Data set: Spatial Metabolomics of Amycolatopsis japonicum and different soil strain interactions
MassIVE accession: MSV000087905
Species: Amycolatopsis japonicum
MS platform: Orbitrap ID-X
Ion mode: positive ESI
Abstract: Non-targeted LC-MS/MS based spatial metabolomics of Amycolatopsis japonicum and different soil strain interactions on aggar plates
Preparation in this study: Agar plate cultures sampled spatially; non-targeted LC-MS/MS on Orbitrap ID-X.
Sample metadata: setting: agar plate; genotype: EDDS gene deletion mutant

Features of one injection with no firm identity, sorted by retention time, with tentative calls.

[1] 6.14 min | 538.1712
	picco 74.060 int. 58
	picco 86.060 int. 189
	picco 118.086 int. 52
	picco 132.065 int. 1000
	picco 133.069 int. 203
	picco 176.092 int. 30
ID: Ranked ion formulas (unconfirmed): C28H28NO10+ (score 0.77, explains 62%). If C28H28NO10+: main product ions: 132.065 C5H10NO3+, 118.086 C5H12NO2+, 86.060 C4H8NO+, 74.060 C3H8NO+.

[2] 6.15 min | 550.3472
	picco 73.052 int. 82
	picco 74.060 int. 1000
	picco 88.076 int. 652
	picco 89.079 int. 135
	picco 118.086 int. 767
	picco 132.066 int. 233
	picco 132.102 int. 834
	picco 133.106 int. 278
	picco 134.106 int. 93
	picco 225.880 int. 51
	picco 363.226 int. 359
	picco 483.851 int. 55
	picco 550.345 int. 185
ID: Fragments with one fitting formula: 132.102 C6H14NO2+, 132.066 C5H10NO3+, 118.086 C5H12NO2+, 88.076 C4H10NO+, 74.060 C3H8NO+. Ranked ion formulas (unconfirmed): C25H54NNaO8P+ (score 0.15, explains 80%).

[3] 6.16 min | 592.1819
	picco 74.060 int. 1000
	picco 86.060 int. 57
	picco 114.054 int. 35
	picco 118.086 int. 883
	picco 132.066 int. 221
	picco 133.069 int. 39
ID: Ranked ion formulas (unconfirmed): C31H30NO11+ (score 0.73, explains 77%). If C31H30NO11+: assigned ions: 132.066 C5H10NO3+, 118.086 C5H12NO2+, 86.060 C4H8NO+, 74.060 C3H8NO+.

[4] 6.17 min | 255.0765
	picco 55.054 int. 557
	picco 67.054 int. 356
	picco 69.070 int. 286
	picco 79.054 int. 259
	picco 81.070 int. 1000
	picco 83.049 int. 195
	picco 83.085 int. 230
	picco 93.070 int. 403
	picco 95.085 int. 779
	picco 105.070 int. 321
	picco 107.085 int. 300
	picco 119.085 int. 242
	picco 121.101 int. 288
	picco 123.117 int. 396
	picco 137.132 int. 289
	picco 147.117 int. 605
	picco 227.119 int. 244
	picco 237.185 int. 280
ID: Tentative composition C14H11N2O3+. The call may need more than this one scan.

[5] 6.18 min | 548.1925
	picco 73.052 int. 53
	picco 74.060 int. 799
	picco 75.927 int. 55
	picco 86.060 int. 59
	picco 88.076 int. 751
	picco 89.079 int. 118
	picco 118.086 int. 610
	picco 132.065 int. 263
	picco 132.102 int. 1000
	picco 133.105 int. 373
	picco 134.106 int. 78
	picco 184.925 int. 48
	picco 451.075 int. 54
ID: Ranked ion formulas (unconfirmed): C30H30NO9+ (score 0.66, explains 70%). If C30H30NO9+: assigned ions: 132.102 C6H14NO2+, 132.065 C5H10NO3+, 118.086 C5H12NO2+, 88.076 C4H10NO+, 86.060 C4H8NO+, 74.060 C3H8NO+.

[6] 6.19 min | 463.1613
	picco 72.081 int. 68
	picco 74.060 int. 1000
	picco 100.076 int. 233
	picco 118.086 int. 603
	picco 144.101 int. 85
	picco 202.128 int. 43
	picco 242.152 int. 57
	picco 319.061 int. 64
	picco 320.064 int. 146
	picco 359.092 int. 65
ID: Fragments with one fitting formula: 144.101 C7H14NO2+, 118.086 C5H12NO2+, 100.076 C5H10NO+, 74.060 C3H8NO+, 72.081 C4H10N+.

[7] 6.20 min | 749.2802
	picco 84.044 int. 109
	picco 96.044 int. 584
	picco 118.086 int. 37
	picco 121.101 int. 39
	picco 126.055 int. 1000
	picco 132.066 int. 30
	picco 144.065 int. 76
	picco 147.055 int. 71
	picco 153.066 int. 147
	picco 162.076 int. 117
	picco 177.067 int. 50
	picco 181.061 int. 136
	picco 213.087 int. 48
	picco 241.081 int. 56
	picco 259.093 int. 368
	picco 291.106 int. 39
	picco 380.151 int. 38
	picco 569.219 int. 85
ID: Fragments with one fitting formula: 162.076 C6H12NO4+, 153.066 C7H9N2O2+, 144.065 C6H10NO3+, 126.055 C6H8NO2+, 96.044 C5H6NO+, 84.044 C4H6NO+.

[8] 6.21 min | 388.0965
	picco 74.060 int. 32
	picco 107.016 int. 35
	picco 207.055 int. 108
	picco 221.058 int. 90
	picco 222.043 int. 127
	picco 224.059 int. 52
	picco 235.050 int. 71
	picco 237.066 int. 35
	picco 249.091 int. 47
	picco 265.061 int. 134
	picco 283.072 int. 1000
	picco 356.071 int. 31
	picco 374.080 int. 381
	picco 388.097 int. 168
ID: Ranked ion formulas (unconfirmed): C18H18N3O5S+ (score 0.89, explains 95%). The first would be C18H17N3O5S as [M+H]+. If C18H18N3O5S+: main product ions: 374.080 C17H16N3O5S+, 283.072 C15H11N2O4+, 265.061 C15H9N2O3+, 249.091 C17H13O2+, 222.043 C7H12NO5S+, 207.055 C13H7N2O+.

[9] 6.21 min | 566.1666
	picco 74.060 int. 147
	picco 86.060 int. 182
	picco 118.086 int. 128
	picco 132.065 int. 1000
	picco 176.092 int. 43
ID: Ranked ion formulas (unconfirmed): C29H28NO11+ (score 0.81, explains 80%). If C29H28NO11+: main product ions: 176.092 C7H14NO4+, 132.065 C5H10NO3+, 118.086 C5H12NO2+, 86.060 C4H8NO+, 74.060 C3H8NO+.

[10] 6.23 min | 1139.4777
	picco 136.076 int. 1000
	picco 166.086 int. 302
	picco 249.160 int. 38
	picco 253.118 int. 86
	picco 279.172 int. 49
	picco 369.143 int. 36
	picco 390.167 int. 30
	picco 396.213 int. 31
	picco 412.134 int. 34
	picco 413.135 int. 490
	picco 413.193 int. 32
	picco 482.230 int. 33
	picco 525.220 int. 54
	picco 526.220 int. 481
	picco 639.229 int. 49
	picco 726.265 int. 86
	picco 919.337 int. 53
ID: Fragments with one fitting formula: 166.086 C9H12NO2+, 136.076 C8H10NO+. Often a marker: 136.076 (tyrosine immonium); isomers are possible.

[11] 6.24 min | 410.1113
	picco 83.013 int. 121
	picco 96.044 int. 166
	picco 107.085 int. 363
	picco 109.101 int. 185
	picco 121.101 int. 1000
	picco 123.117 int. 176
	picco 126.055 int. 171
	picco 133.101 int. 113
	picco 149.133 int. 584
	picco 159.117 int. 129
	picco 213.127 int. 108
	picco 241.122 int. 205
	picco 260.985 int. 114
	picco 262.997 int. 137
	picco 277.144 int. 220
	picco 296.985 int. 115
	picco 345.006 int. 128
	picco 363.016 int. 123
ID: Fragments with one fitting formula: 159.117 C12H15+, 149.133 C11H17+, 133.101 C10H13+, 126.055 C6H8NO2+, 123.117 C9H15+, 121.101 C9H13+, 109.101 C8H13+, 107.085 C8H11+, 96.044 C5H6NO+, 83.013 C4H3O2+. Ranked ion formulas (unconfirmed): C18H21ClN3O6+ (score 0.37, explains 79%).

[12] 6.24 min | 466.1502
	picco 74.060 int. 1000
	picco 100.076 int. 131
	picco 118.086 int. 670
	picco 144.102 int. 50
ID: Fragments with one fitting formula: 144.102 C7H14NO2+, 118.086 C5H12NO2+, 100.076 C5H10NO+, 74.060 C3H8NO+. Ranked ion formulas (unconfirmed): C25H24NO8+ (score 0.88, explains 100%).

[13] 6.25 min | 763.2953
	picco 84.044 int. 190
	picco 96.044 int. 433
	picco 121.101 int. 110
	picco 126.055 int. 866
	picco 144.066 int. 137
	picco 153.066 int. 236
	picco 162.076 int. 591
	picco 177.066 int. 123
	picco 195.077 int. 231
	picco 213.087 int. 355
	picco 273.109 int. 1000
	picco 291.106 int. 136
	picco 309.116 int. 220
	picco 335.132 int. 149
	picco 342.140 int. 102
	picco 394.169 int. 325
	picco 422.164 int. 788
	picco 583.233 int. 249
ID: Mass differences fit C6H12O6 to 583.233. Fragments with one fitting formula: 162.076 C6H12NO4+, 153.066 C7H9N2O2+, 144.066 C6H10NO3+, 126.055 C6H8NO2+, 121.101 C9H13+, 96.044 C5H6NO+, 84.044 C4H6NO+. Often a marker: 84.044 (glutamate or glutamine fragment); isomers are possible.

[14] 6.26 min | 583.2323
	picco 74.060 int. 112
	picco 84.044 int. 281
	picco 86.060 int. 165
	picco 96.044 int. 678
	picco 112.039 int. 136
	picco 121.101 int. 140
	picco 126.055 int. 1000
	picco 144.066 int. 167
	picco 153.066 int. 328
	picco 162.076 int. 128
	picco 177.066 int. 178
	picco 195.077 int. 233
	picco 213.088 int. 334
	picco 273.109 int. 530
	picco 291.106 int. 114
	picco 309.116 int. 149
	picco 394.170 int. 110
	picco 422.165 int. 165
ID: Fragments with one fitting formula: 162.076 C6H12NO4+, 153.066 C7H9N2O2+, 144.066 C6H10NO3+, 126.055 C6H8NO2+, 121.101 C9H13+, 112.039 C5H6NO2+, 96.044 C5H6NO+, 86.060 C4H8NO+, 84.044 C4H6NO+, 74.060 C3H8NO+. Often a marker: 84.044 (glutamate or glutamine fragment); isomers are possible.

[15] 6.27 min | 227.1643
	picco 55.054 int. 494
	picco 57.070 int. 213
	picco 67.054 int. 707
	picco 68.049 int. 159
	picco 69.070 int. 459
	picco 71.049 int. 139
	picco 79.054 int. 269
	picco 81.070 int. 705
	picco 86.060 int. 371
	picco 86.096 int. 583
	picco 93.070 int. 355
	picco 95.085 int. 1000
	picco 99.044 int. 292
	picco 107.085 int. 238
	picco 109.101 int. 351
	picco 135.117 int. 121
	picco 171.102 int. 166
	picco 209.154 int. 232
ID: Mass differences fit H2O to 209.154, C4H8 to 171.102. Fragments with one fitting formula: 171.102 C9H15O3+, 135.117 C10H15+, 109.101 C8H13+, 107.085 C8H11+, 99.044 C5H7O2+, 95.085 C7H11+, 93.070 C7H9+, 81.070 C6H9+, 79.054 C6H7+, 71.049 C4H7O+, 69.070 C5H9+, 67.054 C5H7+, 57.070 C4H9+, 55.054 C4H7+.

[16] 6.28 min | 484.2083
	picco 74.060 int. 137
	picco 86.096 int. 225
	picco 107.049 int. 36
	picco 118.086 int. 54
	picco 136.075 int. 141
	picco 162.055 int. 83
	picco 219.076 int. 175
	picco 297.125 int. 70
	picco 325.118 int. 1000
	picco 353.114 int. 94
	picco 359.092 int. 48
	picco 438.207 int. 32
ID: Likely formula C25H29N3O7 ([M+H]+, ion C25H30N3O7+). Likely class: Carboxylic acids and derivatives.
Annotated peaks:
74.060 = C3H8NO+
86.096 = C5H12N+
118.086 = C5H12NO2+
136.075 = C8H10NO+
162.055 = C9H8NO2+
219.076 = C11H11N2O3+
325.118 = C18H17N2O4+
353.114 = C19H17N2O5+
359.092 = C22H15O5+

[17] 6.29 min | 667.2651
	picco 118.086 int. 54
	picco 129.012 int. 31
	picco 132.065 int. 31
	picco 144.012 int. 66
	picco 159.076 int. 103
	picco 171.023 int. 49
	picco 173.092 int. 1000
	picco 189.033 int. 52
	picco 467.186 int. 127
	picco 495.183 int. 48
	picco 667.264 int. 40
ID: Fragments with one fitting formula: 173.092 C7H13N2O3+, 159.076 C6H11N2O3+, 118.086 C5H12NO2+. Ranked ion formulas (unconfirmed): C30H43N4O11S+ (score 0.15, explains 92%).

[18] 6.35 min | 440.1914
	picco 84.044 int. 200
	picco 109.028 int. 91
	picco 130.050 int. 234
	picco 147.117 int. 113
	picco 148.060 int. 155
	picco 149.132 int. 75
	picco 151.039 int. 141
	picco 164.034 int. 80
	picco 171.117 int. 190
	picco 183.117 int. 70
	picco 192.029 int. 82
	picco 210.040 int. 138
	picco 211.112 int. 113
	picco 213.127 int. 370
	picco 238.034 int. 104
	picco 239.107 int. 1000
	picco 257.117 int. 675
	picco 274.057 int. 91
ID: Likely formula C21H29NO9 ([M+H]+, ion C21H30NO9+).
Annotated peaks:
84.044 = C4H6NO+
109.028 = C6H5O2+
130.050 = C5H8NO3+
147.117 = C11H15+
148.060 = C5H10NO4+
149.132 = C11H17+
151.039 = C8H7O3+
164.034 = C8H6NO3+
171.117 = C13H15+
183.117 = C14H15+
192.029 = C9H6NO4+
210.040 = C9H8NO5+
211.112 = C15H15O+
213.127 = C15H17O+
238.034 = C10H8NO6+
239.107 = C16H15O2+
257.117 = C16H17O3+
274.057 = C10H12NO8+

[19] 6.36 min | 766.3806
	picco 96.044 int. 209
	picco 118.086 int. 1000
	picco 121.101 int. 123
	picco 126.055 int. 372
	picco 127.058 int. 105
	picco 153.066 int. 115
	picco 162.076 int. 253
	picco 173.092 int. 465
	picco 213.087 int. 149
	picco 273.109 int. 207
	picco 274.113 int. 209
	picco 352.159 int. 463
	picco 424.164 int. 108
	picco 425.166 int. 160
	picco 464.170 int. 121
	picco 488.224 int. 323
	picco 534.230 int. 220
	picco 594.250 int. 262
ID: Fragments with one fitting formula: 173.092 C7H13N2O3+, 162.076 C6H12NO4+, 153.066 C7H9N2O2+, 126.055 C6H8NO2+, 121.101 C9H13+, 118.086 C5H12NO2+, 96.044 C5H6NO+.

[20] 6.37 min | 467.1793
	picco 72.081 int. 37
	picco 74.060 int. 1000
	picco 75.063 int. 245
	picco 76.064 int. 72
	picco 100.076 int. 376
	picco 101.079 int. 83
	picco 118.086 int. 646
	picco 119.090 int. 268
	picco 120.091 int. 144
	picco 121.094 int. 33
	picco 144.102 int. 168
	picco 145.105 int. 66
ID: Ranked ion formulas (unconfirmed): C23H28N2NaO7+ (score 0.51, explains 63%); C29H27N2O2S+ (score 0.33, explains 57%); C23H26F3N2O5+ (score 0.09, explains 57%). The first would be C23H28N2O7 as [M+Na]+. If C23H28N2NaO7+: main product ions: 144.102 C7H14NO2+, 118.086 C5H12NO2+, 100.076 C5H10NO+, 74.060 C3H8NO+.

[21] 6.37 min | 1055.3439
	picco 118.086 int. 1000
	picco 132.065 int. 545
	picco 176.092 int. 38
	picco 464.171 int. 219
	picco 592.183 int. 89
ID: Fragments with one fitting formula: 132.065 C5H10NO3+, 118.086 C5H12NO2+.

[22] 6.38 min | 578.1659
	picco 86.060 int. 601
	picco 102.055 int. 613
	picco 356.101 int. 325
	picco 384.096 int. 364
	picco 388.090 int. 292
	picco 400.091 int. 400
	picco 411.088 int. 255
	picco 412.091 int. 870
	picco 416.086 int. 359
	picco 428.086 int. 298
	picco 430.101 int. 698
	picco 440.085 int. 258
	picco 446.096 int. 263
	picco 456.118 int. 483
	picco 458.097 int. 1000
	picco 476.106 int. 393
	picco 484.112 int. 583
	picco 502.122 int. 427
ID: Fragments with one fitting formula: 102.055 C4H8NO2+, 86.060 C4H8NO+.

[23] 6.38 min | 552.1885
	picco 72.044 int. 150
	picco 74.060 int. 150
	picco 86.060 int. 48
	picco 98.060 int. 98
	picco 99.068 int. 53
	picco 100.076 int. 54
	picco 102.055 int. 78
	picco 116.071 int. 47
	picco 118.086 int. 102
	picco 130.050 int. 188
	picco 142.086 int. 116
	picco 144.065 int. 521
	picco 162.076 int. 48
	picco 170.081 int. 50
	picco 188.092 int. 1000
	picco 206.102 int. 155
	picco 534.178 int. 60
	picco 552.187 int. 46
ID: Ranked ion formulas (unconfirmed): C29H30NO10+ (score 0.59, explains 96%); C17H34N3O17+ (score 0.19, explains 100%). If C29H30NO10+: fragments: 206.102 C8H16NO5+, 188.092 C8H14NO4+, 170.081 C8H12NO3+, 162.076 C6H12NO4+, 144.065 C6H10NO3+, 142.086 C7H12NO2+, 130.050 C5H8NO3+, 118.086 C5H12NO2+, 116.071 C5H10NO2+, 102.055 C4H8NO2+, 100.076 C5H10NO+, 98.060 C5H8NO+, 86.060 C4H8NO+, 74.060 C3H8NO+, 72.044 C3H6NO+.

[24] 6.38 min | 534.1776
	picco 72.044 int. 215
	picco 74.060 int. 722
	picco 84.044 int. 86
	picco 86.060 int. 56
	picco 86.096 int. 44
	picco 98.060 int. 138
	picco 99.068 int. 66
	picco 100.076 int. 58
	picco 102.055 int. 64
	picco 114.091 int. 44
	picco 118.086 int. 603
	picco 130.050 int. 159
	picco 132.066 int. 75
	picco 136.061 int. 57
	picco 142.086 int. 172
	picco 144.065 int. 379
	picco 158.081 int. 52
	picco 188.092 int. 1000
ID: Fragments with one fitting formula: 158.081 C7H12NO3+, 144.065 C6H10NO3+, 142.086 C7H12NO2+, 132.066 C5H10NO3+, 130.050 C5H8NO3+, 118.086 C5H12NO2+, 102.055 C4H8NO2+, 100.076 C5H10NO+, 98.060 C5H8NO+, 86.060 C4H8NO+, 84.044 C4H6NO+, 74.060 C3H8NO+, 72.044 C3H6NO+. Ranked ion formulas (unconfirmed): C29H28NO9+ (score 0.23, explains 97%).

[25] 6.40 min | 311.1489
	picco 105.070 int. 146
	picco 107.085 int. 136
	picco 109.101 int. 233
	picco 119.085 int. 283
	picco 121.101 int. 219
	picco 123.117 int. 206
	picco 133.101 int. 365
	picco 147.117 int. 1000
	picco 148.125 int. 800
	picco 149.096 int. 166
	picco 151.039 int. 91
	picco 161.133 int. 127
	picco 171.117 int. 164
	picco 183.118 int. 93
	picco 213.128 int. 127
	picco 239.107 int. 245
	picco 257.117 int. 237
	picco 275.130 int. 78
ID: Likely formula C16H22O6 ([M+H]+, ion C16H23O6+).
Annotated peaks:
105.070 = C8H9+
107.085 = C8H11+
109.101 = C8H13+
119.085 = C9H11+
121.101 = C9H13+
123.117 = C9H15+
133.101 = C10H13+
147.117 = C11H15+
148.125 = C11H16+•
149.096 = C10H13O+
151.039 = C8H7O3+
161.133 = C12H17+
171.117 = C13H15+
183.118 = C14H15+
213.128 = C15H17O+ (CH6O5 lost)
239.107 = C16H15O2+ (H8O4 lost)
257.117 = C16H17O3+ (3 H2O lost)
